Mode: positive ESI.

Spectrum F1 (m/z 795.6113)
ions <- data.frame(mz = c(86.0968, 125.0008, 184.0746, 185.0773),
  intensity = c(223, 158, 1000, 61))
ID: Likely the lipid PC O-38:5 (C46H84NO7P, [M+H]+). What was isolated is the M+1 isotope of that ion. Retention 5.9 min.

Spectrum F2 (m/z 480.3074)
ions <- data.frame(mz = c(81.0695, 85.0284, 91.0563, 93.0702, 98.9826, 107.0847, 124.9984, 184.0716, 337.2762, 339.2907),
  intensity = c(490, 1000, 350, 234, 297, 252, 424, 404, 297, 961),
  label = c("C6H9+", "C4H5O2+", NA, "C7H9+", "H4O4P+", "C8H11+", NA, NA, "C21H37O3+", "C21H39O3+"))
ID: Ion formula C23H47NO7P+; adduct and structure open. Likely class: Glycerophospholipids. A better scan would help confirm this. Retention 4.0 min.

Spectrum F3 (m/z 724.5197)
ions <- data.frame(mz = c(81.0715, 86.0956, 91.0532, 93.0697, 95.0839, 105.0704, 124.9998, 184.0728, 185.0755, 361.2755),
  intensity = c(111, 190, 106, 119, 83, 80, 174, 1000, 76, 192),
  label = c("C6H9+", "C5H12N+", "C7H7+", "C7H9+", "C7H11+", "C8H9+", NA, NA, NA, "C23H37O3+"))
ID: Tentative composition C41H75NO7P+. Retention 8.1 min.

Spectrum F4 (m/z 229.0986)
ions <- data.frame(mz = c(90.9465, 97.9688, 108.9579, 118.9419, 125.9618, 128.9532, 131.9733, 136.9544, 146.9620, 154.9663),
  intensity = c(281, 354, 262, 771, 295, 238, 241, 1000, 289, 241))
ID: Reads as inorganic or metal-containing ion. Retention 0.2 min.

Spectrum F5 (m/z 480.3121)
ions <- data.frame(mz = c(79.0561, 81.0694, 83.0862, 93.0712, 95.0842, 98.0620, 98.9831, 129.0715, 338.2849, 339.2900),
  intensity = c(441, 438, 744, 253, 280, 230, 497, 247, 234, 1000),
  label = c(NA, "C6H9+", "C6H11+", "C7H9+", "C7H11+", NA, "H4O4P+", "C10H9+", "C17H41NO3P+", "C21H39O3+"))
ID: Tentative composition C23H47NO7P+. Likely class: Glycerophospholipids. Retention 8.8 min.

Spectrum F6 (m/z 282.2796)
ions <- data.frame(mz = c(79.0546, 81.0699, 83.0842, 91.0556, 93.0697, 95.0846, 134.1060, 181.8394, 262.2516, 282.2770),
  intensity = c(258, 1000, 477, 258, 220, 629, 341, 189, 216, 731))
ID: Ion formula C18H36NO+; adduct and structure open. Retention 3.1 min.

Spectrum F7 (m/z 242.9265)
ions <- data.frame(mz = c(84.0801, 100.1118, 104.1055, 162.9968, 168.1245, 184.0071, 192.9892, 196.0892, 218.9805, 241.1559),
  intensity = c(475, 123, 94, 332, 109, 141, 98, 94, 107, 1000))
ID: Formula: undetermined. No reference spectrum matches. Retention 0.3 min.

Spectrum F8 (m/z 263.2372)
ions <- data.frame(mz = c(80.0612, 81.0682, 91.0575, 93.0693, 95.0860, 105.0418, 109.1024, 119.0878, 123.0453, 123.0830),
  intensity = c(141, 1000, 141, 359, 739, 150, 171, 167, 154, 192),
  label = c(NA, "C6H9+", NA, "C7H9+", "C7H11+", NA, "C8H13+", NA, NA, NA))
ID: C18H31O+; most likely C18H30O as [M+H]+. No structure assigned. Retention 3.9 min.

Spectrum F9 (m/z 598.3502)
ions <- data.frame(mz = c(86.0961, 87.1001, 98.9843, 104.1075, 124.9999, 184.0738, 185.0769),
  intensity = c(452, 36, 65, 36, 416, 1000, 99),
  label = c("C5H12N+", NA, "H4O4P+", NA, NA, NA, NA))
ID: Tentative composition C31H53NO8P+. Likely class: Glycerophospholipids. Retention 3.1 min.

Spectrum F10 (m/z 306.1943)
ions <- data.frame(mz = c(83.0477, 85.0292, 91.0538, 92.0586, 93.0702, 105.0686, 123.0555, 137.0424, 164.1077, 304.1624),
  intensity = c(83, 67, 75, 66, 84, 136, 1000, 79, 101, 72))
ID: By mass alone: 93.0702 C7H9+, 85.0292 C4H5O2+. Formula: undetermined. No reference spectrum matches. Retention 2.5 min.

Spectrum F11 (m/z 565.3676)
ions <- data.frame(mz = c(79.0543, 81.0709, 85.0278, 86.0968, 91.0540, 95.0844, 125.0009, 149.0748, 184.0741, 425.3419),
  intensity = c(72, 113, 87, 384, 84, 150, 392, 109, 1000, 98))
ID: By mass alone: 86.0968 C5H12N+, 81.0709 C6H9+. Tentative formulas, best first: C31H53N2O5S+ (96% of fragment height). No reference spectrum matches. Retention 3.6 min.

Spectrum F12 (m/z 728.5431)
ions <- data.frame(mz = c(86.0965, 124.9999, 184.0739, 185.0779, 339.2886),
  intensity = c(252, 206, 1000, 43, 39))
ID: By mass alone: 86.0965 C5H12N+. Tentative formulas, best first: C42H75NNaO7+ (88% of fragment height). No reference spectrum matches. Retention 5.0 min.

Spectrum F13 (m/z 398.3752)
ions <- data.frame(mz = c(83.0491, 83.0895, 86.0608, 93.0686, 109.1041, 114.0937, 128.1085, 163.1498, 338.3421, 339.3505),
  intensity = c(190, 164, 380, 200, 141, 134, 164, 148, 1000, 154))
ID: By mass alone: 163.1498 C12H19+, 128.1085 C7H14NO+, 86.0608 C4H8NO+. Tentative formulas, best first: C23H48N3O2+ (65% of fragment height). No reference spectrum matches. Retention 4.7 min.

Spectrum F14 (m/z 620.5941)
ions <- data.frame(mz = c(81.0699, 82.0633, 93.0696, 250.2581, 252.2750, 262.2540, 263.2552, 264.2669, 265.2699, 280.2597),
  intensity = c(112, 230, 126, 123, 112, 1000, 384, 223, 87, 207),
  label = c("C6H9+", NA, "C7H9+", NA, NA, "C18H32N+", NA, "C18H34N+", NA, NA))
ID: C40H78NO3+; most likely C40H77NO3 as [M+H]+. No structure assigned. Retention 6.9 min.

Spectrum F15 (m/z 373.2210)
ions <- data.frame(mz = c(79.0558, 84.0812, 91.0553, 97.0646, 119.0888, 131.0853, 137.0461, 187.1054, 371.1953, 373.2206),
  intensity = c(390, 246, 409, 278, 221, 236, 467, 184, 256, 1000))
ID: By mass alone: 84.0812 C5H10N+, 79.0558 C6H7+. Commonly read as 84.0812 (lysine or pipecolate immonium), though other structures fit. Formula: undetermined. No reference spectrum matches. Retention 2.6 min.

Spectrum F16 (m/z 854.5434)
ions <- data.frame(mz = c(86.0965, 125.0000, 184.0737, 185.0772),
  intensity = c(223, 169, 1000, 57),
  label = c("C5H12N+", NA, NA, NA))
ID: Tentatively the lipid PC 38:6;O3 (C46H80NO11P, [M+H]+). Retention 4.1 min.

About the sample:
Organism or sample type: Mus musculus
Instrument: maXis
Sample: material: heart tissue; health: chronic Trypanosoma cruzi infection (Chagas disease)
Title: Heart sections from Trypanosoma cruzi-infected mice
